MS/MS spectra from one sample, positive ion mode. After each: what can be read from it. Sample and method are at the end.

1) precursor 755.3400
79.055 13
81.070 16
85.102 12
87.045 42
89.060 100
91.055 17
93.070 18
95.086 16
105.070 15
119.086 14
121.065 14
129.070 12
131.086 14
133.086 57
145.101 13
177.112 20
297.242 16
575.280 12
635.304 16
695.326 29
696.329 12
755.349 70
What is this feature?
Neutral losses: C6H12O6 to 575.280. By mass alone: 145.101 C11H13+, 131.086 C10H11+, 129.070 C10H9+, 121.065 C8H9O+, 119.086 C9H11+, 105.070 C8H9+, 95.086 C7H11+, 93.070 C7H9+, 91.055 C7H7+, 89.060 C4H9O2+, 87.045 C4H7O2+, 85.102 C6H13+, 81.070 C6H9+, 79.055 C6H7+. Commonly read as 91.055 (benzyl or tropylium), 89.060 (polyethylene glycol unit), though other structures fit. Tentative formulas, best first: C44H51O11+ 0.11. tR 308 s.

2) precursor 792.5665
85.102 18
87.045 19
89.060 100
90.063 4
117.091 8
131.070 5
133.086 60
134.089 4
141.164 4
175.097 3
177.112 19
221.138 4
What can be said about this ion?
Tentatively CCCCCCCCCCOCCOCCOCCOCCOCCOCCOCCOCCOCCOCCOCCOCCOCCOCCO or a related isomer (C38H78O15, [M+NH4]+). Likely class: Organooxygen compounds. Estimated probability 0.68. tR 308 s.
Fragment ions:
- 85.102: C6H13+
- 87.045: C4H7O2+
- 89.060: C4H9O2+
- 117.091: C6H13O2+
- 131.070: C6H11O3+
Candidates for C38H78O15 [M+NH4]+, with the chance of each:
- 68% CCCCCCCCCCOCCOCCOCCOCCOCCOCCOCCOCCOCCOCCOCCOCCOCCOCCO
- 32% not listed

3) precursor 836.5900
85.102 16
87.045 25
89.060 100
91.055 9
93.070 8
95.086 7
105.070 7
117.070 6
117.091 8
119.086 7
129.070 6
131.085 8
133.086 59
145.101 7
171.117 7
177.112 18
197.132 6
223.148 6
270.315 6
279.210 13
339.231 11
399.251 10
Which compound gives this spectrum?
By mass alone: 171.117 C13H15+, 145.101 C11H13+, 131.085 C10H11+, 129.070 C10H9+, 119.086 C9H11+, 117.091 C6H13O2+, 117.070 C9H9+, 105.070 C8H9+, 95.086 C7H11+, 93.070 C7H9+, 91.055 C7H7+, 89.060 C4H9O2+, 87.045 C4H7O2+, 85.102 C6H13+. Commonly read as 89.060 (polyethylene glycol unit), though other structures fit. tR 308 s.

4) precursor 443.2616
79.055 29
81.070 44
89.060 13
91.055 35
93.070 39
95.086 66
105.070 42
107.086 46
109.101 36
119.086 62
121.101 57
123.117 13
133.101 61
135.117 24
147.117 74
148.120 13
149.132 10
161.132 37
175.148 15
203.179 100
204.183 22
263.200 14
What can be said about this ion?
Ion formula probably C23H39O8+. Estimated probability 0.56. tR 308 s.
Fragment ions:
- 79.055: C6H7+
- 81.070: C6H9+
- 89.060: C4H9O2+
- 91.055: C7H7+
- 93.070: C7H9+
- 95.086: C7H11+
- 105.070: C8H9+
- 107.086: C8H11+
- 109.101: C8H13+
- 119.086: C9H11+
- 121.101: C9H13+
- 123.117: C9H15+
- 135.117: C10H15+
- 147.117: C11H15+
- 149.132: C11H17+
- 161.132: C12H17+
- 175.148: C13H19+
- 203.179: C15H23+
- 263.200: C17H27O2+
Candidates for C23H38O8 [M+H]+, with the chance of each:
- 11% Cochliobolin E, CC(=O)OCC1C2C(COC3OC(CO)C(O)C(O)C3O)=C(C)C1(C)CCC2C(C)C
- 89% not listed

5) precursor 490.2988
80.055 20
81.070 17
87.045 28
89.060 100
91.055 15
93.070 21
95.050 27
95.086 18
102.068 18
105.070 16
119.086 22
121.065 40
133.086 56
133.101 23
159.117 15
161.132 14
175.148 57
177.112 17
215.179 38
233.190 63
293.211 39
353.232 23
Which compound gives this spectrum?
Ion C24H44NO9+, likely [M+NH4]+ of C24H40O9; structure open. This scan alone may not settle the call. Estimated probability 0.83. tR 308 s.
Fragment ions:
- 81.070: C6H9+
- 87.045: C4H7O2+
- 89.060: C4H9O2+
- 91.055: C7H7+
- 93.070: C7H9+
- 95.050: C6H7O+
- 95.086: C7H11+
- 105.070: C8H9+
- 119.086: C9H11+
- 121.065: C8H9O+
- 159.117: C12H15+
- 161.132: C12H17+
- 175.148: C13H19+
- 215.179: C16H23+
- 233.190: C16H25O+
- 293.211: C18H29O3+
- 353.232: C20H33O5+

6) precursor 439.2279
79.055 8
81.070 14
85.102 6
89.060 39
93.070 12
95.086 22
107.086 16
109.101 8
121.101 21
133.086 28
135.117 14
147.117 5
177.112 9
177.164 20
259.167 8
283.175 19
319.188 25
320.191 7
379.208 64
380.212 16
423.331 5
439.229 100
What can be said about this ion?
Ion C21H36NaO8+, likely [M+Na]+ of C21H36O8; structure open. This scan alone may not settle the call. Estimated probability 0.84. tR 309 s.
Fragment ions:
- 79.055: C6H7+
- 81.070: C6H9+
- 85.102: C6H13+
- 89.060: C4H9O2+
- 93.070: C7H9+
- 95.086: C7H11+
- 107.086: C8H11+
- 109.101: C8H13+
- 121.101: C9H13+
- 135.117: C10H15+
- 147.117: C11H15+
- 177.164: C13H21+
- 259.167: C15H24NaO2+
- 283.175: C12H27O7+
- 319.188: C17H28NaO4+
- 379.208: C19H32NaO6+
- 439.229: C21H36NaO8+ (precursor)

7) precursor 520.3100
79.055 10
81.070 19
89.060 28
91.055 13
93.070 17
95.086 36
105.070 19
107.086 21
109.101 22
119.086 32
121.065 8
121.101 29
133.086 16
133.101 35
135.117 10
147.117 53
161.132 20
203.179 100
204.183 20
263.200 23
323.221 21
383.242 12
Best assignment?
By mass alone: 161.132 C12H17+, 147.117 C11H15+, 135.117 C10H15+, 121.101 C9H13+, 119.086 C9H11+, 109.101 C8H13+, 107.086 C8H11+, 105.070 C8H9+, 95.086 C7H11+, 93.070 C7H9+, 91.055 C7H7+, 89.060 C4H9O2+, 81.070 C6H9+, 79.055 C6H7+. Commonly read as 89.060 (polyethylene glycol unit), though other structures fit. Tentative formulas, best first: C25H46NO10+ 0.16. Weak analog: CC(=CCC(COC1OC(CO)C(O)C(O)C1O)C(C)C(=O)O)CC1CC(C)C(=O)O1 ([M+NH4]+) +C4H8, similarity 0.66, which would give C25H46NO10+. tR 309 s.

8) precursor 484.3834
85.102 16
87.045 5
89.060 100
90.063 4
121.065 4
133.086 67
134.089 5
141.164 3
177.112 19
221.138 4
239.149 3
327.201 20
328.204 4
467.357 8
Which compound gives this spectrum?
Tentatively CCCCCCCCCCOCCOCCOCCOCCOCCOCCOCCO or a related isomer (C24H50O8, [M+NH4]+). Likely class: Organooxygen compounds. Estimated probability 0.65. tR 311 s.
Fragment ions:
- 85.102: C6H13+
- 87.045: C4H7O2+
- 89.060: C4H9O2+
- 327.201: C14H31O8+
- 467.357: C24H51O8+
Candidates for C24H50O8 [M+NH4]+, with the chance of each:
- 65% CCCCCCCCCCOCCOCCOCCOCCOCCOCCOCCO
- 35% not listed

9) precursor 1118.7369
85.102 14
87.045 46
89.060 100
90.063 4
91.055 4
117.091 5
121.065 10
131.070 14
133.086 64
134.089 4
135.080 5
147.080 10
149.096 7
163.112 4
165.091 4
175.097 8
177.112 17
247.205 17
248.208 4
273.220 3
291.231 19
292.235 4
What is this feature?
By mass alone: 117.091 C6H13O2+, 89.060 C4H9O2+, 87.045 C4H7O2+, 85.102 C6H13+. Commonly read as 89.060 (polyethylene glycol unit), though other structures fit. tR 317 s.

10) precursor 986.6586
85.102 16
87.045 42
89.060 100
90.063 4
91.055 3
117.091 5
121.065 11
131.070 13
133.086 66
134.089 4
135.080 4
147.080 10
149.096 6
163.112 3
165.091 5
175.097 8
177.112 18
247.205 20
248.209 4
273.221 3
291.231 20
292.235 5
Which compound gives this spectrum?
[M+NH4]+ of C49H92O18; best candidate, uncertain: CCCCCCCCCc1ccc(OCCOCCOCCOCCOCCOCCOCCOCCOCCOCCOCCOCCOCCOCCOCCOCCOCCO)cc1. Estimated probability 0.60. tR 318 s.
Fragment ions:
- 85.102: C6H13+
- 87.045: C4H7O2+
- 89.060: C4H9O2+
- 117.091: C6H13O2+
- 121.065: C8H9O+
- 131.070: C6H11O3+
- 147.080: C10H11O+
- 149.096: C10H13O+
- 165.091: C10H13O2+
- 175.097: C8H15O4+
- 247.205: C17H27O+
- 291.231: C19H31O2+
Candidates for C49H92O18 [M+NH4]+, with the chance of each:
- 60% CCCCCCCCCc1ccc(OCCOCCOCCOCCOCCOCCOCCOCCOCCOCCOCCOCCOCCOCCOCCOCCOCCO)cc1
- 40% not listed

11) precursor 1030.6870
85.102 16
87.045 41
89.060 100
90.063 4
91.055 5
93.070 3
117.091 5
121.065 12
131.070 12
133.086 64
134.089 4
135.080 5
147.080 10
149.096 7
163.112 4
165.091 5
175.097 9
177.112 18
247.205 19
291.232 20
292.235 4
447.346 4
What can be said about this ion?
Likely CCCCCCCCCc1ccc(OCCOCCOCCOCCOCCOCCOCCOCCOCCOCCOCCOCCOCCOCCOCCOCCOCCOCCO)cc1 (C51H96O19, [M+NH4]+). Estimated probability 0.74. tR 318 s.
Fragment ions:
- 85.102: C6H13+
- 87.045: C4H7O2+
- 89.060: C4H9O2+
- 91.055: C7H7+ benzyl/tropylium
- 117.091: C6H13O2+
- 121.065: C8H9O+
- 131.070: C6H11O3+
- 135.080: C9H11O+
- 147.080: C10H11O+
- 149.096: C10H13O+
- 165.091: C10H13O2+
- 175.097: C8H15O4+
- 247.205: C17H27O+
- 291.232: C19H31O2+
Candidates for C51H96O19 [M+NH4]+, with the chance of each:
- 74% CCCCCCCCCc1ccc(OCCOCCOCCOCCOCCOCCOCCOCCOCCOCCOCCOCCOCCOCCOCCOCCOCCOCCO)cc1
- 26% not listed

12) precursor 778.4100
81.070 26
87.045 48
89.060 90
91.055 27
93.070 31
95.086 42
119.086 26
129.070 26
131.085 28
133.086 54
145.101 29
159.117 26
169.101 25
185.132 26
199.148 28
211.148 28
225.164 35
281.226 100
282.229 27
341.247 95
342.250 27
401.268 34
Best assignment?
By mass alone: 169.101 C13H13+, 159.117 C12H15+, 145.101 C11H13+, 131.085 C10H11+, 129.070 C10H9+, 119.086 C9H11+, 95.086 C7H11+, 93.070 C7H9+, 91.055 C7H7+, 89.060 C4H9O2+, 87.045 C4H7O2+, 81.070 C6H9+. Commonly read as 91.055 (benzyl or tropylium), 89.060 (polyethylene glycol unit), though other structures fit. tR 318 s.

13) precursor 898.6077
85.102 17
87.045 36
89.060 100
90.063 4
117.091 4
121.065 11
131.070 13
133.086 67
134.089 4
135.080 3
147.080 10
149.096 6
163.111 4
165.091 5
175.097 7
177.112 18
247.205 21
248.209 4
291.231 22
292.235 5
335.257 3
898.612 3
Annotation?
Tentatively CCCCCCCCCc1ccc(OCCOCCOCCOCCOCCOCCOCCOCCOCCOCCOCCOCCOCCOCCOCCO)cc1 or a related isomer (C45H84O16, [M+NH4]+). Estimated probability 0.52. tR 319 s.
Fragment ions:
- 85.102: C6H13+
- 87.045: C4H7O2+
- 89.060: C4H9O2+
- 117.091: C6H13O2+
- 121.065: C8H9O+
- 131.070: C6H11O3+
- 147.080: C10H11O+
- 149.096: C10H13O+
- 165.091: C10H13O2+
- 175.097: C8H15O4+
- 247.205: C17H27O+
- 291.231: C19H31O2+
- 898.612: C45H88NO16+ (precursor)
Candidates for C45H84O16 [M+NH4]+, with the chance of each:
- 39% CCCCCCCCCc1ccc(OCCOCCOCCOCCOCCOCCOCCOCCOCCOCCOCCOCCOCCOCCOCCO)cc1
- 4% CCC(C)CCC(CC)c1ccc(OCCOCCOCCOCCOCCOCCOCCOCCOCCOCCOCCOCCOCCOCCOCCO)cc1
- 57% not listed

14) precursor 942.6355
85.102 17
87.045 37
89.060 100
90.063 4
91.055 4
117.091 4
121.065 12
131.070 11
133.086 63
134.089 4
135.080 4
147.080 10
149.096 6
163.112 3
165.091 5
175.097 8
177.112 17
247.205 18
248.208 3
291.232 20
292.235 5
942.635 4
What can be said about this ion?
Tentatively CCCCCCCCCc1ccc(OCCOCCOCCOCCOCCOCCOCCOCCOCCOCCOCCOCCOCCOCCOCCOCCO)cc1 or a related isomer (C47H88O17, [M+NH4]+). Estimated probability 0.51. tR 319 s.
Fragment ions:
- 85.102: C6H13+
- 87.045: C4H7O2+
- 89.060: C4H9O2+
- 121.065: C8H9O+
- 131.070: C6H11O3+
- 135.080: C9H11O+
- 147.080: C10H11O+
- 149.096: C10H13O+
- 165.091: C10H13O2+
- 175.097: C8H15O4+
- 247.205: C17H27O+
- 291.232: C19H31O2+
- 942.635: C47H92NO17+ (precursor)
Candidates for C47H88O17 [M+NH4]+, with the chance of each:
- 22% CCCCCCCCCc1ccc(OCCOCCOCCOCCOCCOCCOCCOCCOCCOCCOCCOCCOCCOCCOCCOCCO)cc1
- 78% not listed

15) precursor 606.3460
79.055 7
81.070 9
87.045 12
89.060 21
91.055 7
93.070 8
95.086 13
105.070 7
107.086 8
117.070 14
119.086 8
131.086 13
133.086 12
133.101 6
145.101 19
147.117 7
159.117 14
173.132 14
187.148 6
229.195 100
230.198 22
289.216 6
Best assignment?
By mass alone: 173.132 C13H17+, 159.117 C12H15+, 147.117 C11H15+, 145.101 C11H13+, 131.086 C10H11+, 119.086 C9H11+, 117.070 C9H9+, 107.086 C8H11+, 105.070 C8H9+, 95.086 C7H11+, 93.070 C7H9+, 91.055 C7H7+, 89.060 C4H9O2+, 87.045 C4H7O2+, 81.070 C6H9+, 79.055 C6H7+. Commonly read as 89.060 (polyethylene glycol unit), though other structures fit. Tentative formulas, best first: C29H52NO12+ 0.10. tR 319 s.

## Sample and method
Organism: Homo sapiens
Mass spectrometer: Q Exactive
Preparation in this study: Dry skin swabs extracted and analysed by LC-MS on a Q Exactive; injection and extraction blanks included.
Sample: time: 4 days since placement; material: skin swab, left hip (dry swab); clinical group: pre rupture
Title: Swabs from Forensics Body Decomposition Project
